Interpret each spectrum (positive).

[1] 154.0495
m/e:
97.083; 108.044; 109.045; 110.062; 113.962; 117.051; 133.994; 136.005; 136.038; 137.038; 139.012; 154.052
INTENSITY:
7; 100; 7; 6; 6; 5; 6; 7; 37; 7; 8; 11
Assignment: Neutral losses: H2O to 136.038, CH2O2 to 108.044. Formula candidates: C7H8NO3+ 0.94. The first would be C7H7NO3 as [M+H]+. Under C7H8NO3+: fragments: 136.038 C7H6NO2+, 108.044 C6H6NO+. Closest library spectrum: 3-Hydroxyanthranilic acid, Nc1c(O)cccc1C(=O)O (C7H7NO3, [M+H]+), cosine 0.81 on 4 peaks; too weak to name it. Eluted at 228 s.

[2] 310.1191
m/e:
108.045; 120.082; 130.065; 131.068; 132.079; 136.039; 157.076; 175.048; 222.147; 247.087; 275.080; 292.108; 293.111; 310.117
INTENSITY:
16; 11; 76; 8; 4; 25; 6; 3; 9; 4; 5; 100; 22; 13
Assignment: C17H16N3O3+; most likely C17H15N3O3 as [M+H]+. No structure assigned. (p = 0.76). Eluted at 228 s.
Peaks: 108.045 C6H6NO+; 130.065 C9H8N+ (C8H8N2O3 lost); 132.079 C9H10N+ (C8H6N2O3 lost); 136.039 C7H6NO2+ (C10H10N2O lost); 157.076 C10H9N2+ (C7H7NO3 lost); 247.087 C16H11N2O+ (CH5NO2 lost); 275.080 C17H11N2O2+ (H2O + NH3 lost); 292.108 C17H14N3O2+ (H2O lost); 310.117 precursor

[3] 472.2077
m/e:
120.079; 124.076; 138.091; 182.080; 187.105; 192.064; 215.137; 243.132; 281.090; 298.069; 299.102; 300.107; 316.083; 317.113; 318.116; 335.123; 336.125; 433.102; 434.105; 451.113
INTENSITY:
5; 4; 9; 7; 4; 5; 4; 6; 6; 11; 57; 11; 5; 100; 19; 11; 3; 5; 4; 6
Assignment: Best ion formula, uncertain: C24H30N3O7+. (p = 0.51). Eluted at 236 s.
Peaks: 120.079 C8H10N+; 124.076 C7H10NO+; 138.091 C8H12NO+; 182.080 C9H12NO3+; 192.064 C10H10NO3+; 215.137 C10H19N2O3+; 243.132 C11H19N2O4+; 281.090 C16H13N2O3+ (C8H17NO4 lost); 299.102 C16H15N2O4+ (C8H15NO3 lost); 316.083 C16H14NO6+ (C8H16N2O lost); 317.113 C16H17N2O5+ (C8H13NO2 lost); 335.123 C16H19N2O6+ (C8H11NO lost)

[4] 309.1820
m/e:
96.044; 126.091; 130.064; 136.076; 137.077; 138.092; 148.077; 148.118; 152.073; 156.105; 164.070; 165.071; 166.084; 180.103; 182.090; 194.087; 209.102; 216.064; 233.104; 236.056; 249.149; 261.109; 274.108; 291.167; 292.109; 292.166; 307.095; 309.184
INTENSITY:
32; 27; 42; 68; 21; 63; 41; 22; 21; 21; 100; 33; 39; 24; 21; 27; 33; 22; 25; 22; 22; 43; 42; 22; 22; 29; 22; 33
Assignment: Best ion formula, uncertain: C16H25N2O4+. A better scan would help confirm this. Eluted at 254 s.

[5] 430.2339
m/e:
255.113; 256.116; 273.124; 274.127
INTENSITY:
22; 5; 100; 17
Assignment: C23H32N3O5+; most likely C23H31N3O5 as [M+H]+. No structure assigned. (p = 0.73). Eluted at 239 s.
Peaks: 255.113 C15H15N2O2+ (C8H17NO3 lost)

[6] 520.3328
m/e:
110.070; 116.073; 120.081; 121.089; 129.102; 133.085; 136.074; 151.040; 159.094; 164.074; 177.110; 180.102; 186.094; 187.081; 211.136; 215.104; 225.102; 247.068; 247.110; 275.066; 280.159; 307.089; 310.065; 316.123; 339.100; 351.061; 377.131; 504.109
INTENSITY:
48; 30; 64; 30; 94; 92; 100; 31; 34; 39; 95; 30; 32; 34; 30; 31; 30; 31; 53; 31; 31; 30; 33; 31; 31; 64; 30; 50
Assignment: Best ion formula, uncertain: C22H50NO12+. A better scan would help confirm this. Some main peaks are unassigned, so the spectrum may be mixed. Eluted at 228 s.

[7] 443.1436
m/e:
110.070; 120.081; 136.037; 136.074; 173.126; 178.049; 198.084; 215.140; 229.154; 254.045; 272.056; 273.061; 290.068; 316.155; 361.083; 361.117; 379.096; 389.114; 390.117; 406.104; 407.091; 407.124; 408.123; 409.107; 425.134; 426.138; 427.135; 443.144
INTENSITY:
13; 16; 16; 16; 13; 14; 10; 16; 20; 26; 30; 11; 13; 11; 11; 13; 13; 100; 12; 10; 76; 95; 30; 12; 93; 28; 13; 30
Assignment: Neutral losses: H2O to 425.134, 2 H2O to 407.124, 3 H2O to 389.114. Low-mass fragments fit 120.081 C8H10N+. No confident formula. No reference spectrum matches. Eluted at 233 s.

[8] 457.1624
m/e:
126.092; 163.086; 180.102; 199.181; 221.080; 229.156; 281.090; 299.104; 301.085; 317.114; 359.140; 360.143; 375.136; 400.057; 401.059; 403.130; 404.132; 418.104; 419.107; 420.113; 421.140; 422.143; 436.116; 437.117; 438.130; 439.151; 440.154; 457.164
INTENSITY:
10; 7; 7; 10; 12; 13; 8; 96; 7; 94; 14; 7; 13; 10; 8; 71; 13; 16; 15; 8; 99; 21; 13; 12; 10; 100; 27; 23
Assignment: Neutral losses: H2O to 439.151, 2 H2O to 421.140, 3 H2O to 403.130. Low-mass fragments fit 126.092 C7H12NO+. Formula candidates: C23H25N2O8+ 0.09. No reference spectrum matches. Eluted at 261 s.

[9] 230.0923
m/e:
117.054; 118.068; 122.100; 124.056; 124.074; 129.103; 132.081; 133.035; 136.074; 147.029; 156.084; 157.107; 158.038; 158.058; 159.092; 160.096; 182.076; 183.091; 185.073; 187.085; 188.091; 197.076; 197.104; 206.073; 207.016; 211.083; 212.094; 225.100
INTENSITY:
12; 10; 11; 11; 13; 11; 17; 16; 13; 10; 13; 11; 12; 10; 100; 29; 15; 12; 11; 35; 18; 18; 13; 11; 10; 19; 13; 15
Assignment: Composition C12H12N3O2+; not identified further. Another ion of the same compound would help confirm this. Some main peaks are unassigned, so the spectrum may be mixed. Eluted at 236 s.

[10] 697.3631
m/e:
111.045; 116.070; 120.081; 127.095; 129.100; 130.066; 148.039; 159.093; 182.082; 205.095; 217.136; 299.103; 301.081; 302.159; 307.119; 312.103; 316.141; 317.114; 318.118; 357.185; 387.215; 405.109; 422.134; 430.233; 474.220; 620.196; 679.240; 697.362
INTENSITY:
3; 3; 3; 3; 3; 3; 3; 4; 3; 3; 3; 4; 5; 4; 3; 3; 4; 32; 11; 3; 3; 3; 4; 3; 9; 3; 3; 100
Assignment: Low-mass fragments fit 120.081 C8H10N+, 116.070 C5H10NO2+. No confident formula. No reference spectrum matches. Eluted at 252 s.

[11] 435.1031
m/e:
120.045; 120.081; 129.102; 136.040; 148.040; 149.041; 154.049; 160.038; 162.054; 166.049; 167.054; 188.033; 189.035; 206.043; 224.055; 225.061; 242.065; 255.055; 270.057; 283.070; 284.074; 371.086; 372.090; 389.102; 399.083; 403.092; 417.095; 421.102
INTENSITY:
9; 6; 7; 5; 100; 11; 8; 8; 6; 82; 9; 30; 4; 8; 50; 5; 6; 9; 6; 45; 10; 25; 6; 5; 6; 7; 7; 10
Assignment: C19H19N2O10+; most likely C19H18N2O10 as [M+H]+. No structure assigned. (p = 0.72). Eluted at 237 s.
Peaks: 120.045 C7H6NO+; 120.081 C8H10N+; 136.040 C7H6NO2+; 148.040 C8H6NO2+; 154.049 C7H8NO3+; 160.038 C9H6NO2+; 162.054 C9H8NO2+; 166.049 C8H8NO3+; 188.033 C10H6NO3+; 206.043 C10H8NO4+; 224.055 C10H10NO5+; 242.065 C10H12NO6+ (C9H7NO4 lost); 283.070 C15H11N2O4+ (C4H8O6 lost); 371.086 C18H15N2O7+ (CH2O2 + H2O lost); 399.083 C19H15N2O8+ (2 H2O lost); 417.095 C19H17N2O9+ (H2O lost)

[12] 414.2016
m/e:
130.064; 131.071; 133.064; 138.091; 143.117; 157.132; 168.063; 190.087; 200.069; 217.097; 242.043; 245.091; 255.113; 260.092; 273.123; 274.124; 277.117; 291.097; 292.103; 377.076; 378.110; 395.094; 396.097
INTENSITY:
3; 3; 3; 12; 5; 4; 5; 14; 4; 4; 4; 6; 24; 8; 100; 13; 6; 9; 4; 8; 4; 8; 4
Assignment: Best ion formula, uncertain: C22H28N3O5+. (p = 0.66). Eluted at 230 s.
Peaks: 138.091 C8H12NO+; 143.117 C7H15N2O+; 157.132 C8H17N2O+; 190.087 C11H12NO2+; 217.097 C12H13N2O2+ (C10H15NO3 lost); 245.091 C13H13N2O3+ (C9H15NO2 lost); 255.113 C15H15N2O2+ (C7H13NO3 lost); 260.092 C14H14NO4+ (C8H14N2O lost); 273.123 C15H17N2O3+ (C7H11NO2 lost); 277.117 C14H17N2O4+ (C8H11NO lost); 291.097 C14H15N2O5+ (C8H13N lost)

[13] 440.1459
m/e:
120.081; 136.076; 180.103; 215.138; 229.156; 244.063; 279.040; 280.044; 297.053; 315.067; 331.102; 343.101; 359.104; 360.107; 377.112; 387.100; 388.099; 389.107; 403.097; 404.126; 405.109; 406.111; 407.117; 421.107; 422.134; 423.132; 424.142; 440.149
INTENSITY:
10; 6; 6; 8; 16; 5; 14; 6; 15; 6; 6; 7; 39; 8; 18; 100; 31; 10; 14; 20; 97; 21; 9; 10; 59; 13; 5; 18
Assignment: C22H22N3O7+; most likely C22H21N3O7 as [M+H]+. No structure assigned. (p = 0.76). Eluted at 243 s.
Peaks: 120.081 C8H10N+; 136.076 C8H10NO+; 180.103 C10H14NO2+; 315.067 C20H11O4+ (C2H11N3O3 lost); 359.104 C21H15N2O4+ (CH7NO3 lost); 377.112 C21H17N2O5+ (CH5NO2 lost); 387.100 C22H15N2O5+ (2 H2O + NH3 lost); 404.126 C22H18N3O5+ (2 H2O lost); 405.109 C22H17N2O6+ (H2O + NH3 lost); 422.134 C22H20N3O6+ (H2O lost)

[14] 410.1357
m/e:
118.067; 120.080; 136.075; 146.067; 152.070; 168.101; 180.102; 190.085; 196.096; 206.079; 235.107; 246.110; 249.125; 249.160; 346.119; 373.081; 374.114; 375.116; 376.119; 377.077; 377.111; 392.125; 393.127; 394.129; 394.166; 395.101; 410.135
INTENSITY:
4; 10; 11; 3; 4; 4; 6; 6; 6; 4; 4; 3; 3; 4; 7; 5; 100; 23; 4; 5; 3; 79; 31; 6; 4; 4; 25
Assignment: Best ion formula, uncertain: C21H20N3O6+. (p = 0.60). Eluted at 247 s.
Peaks: 120.080 C8H10N+; 136.075 C8H10NO+; 180.102 C10H14NO2+; 190.085 C11H12NO2+; 196.096 C10H14NO3+; 346.119 C20H16N3O3+ (CH2O2 + H2O lost); 374.114 C21H16N3O4+ (2 H2O lost); 392.125 C21H18N3O5+ (H2O lost); 410.135 precursor

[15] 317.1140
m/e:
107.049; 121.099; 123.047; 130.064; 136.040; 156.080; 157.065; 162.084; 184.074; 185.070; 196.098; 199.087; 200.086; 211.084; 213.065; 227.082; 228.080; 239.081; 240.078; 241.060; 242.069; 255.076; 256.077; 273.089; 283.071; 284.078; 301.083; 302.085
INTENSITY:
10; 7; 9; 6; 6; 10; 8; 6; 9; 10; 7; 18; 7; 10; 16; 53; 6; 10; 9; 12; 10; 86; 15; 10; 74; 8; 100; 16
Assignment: Likely metal adduct ion. (p = 0.54). Eluted at 257 s.

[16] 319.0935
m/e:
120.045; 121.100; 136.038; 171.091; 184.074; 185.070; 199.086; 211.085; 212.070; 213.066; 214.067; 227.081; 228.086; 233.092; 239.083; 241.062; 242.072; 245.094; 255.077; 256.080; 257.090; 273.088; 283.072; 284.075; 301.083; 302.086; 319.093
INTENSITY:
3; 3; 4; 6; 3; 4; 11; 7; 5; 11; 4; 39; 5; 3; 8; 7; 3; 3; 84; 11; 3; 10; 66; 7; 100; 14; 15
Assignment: Composition C15H15N2O6+; not identified further. A better scan would help confirm this. (p = 0.97). Eluted at 253 s.
Peaks: 171.091 C11H11N2+ (C4H4O6 lost); 199.086 C12H11N2O+ (C3H4O5 lost); 211.085 C13H11N2O+ (C2H4O5 lost); 212.070 C13H10NO2+ (C2H5NO4 lost); 213.066 C12H9N2O2+ (C3H6O4 lost); 227.081 C13H11N2O2+ (C2H4O4 lost); 239.083 C14H11N2O2+ (CH4O4 lost); 255.077 C14H11N2O3+ (CH2O2 + H2O lost); 273.088 C14H13N2O4+ (CH2O2 lost); 283.072 C15H11N2O4+ (2 H2O lost); 301.083 C15H13N2O5+ (H2O lost); 319.093 precursor

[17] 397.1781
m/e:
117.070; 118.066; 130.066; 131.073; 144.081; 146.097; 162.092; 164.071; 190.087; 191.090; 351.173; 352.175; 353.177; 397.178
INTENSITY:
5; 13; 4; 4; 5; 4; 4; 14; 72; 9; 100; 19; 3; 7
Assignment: Best ion formula, uncertain: C22H25N2O5+. A better scan would help confirm this. Eluted at 259 s.

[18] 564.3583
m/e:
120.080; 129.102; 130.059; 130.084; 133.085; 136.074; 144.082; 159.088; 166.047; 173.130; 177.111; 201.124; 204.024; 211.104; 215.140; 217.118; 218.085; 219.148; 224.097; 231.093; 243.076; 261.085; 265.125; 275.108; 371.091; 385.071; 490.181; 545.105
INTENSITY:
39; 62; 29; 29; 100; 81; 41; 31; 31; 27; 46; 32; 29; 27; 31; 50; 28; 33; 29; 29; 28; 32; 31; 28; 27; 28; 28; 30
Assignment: Composition C24H54NO13+; not identified further. A better scan would help confirm this. Eluted at 238 s.

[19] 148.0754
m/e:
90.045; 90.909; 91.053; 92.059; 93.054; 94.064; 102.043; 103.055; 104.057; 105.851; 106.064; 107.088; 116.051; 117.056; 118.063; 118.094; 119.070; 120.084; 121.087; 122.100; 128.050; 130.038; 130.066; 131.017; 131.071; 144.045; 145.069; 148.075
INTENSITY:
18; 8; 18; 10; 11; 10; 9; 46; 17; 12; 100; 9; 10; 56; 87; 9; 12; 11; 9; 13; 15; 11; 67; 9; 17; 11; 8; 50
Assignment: Likely O=C1CCc2ccccc2N1 (C9H9NO, [M+H]+). (p = 0.70). Eluted at 233 s.
Candidates for C9H9NO [M+H]+, with the chance of each: 0.70 O=C1CCc2ccccc2N1; 0.05 1,4-dihydroquinolin-3-ol, OC1=CNc2ccccc2C1; 0.25 other
Peaks: 91.053 C7H7+ benzyl/tropylium; 94.064 C6H8N+ (C3H2O lost); 103.055 C8H7+ (CH3NO lost); 106.064 C7H8N+ (C2H2O lost); 118.063 C8H8N+ (CH2O lost); 130.066 C9H8N+ (H2O lost); 148.075 precursor

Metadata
Organism or sample type: Homo sapiens
Instrument: maXis
Study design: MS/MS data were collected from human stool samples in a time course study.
Method: maXis instrument, MS/MS
Material: stool
Study: Human Stool Study from Human Stool
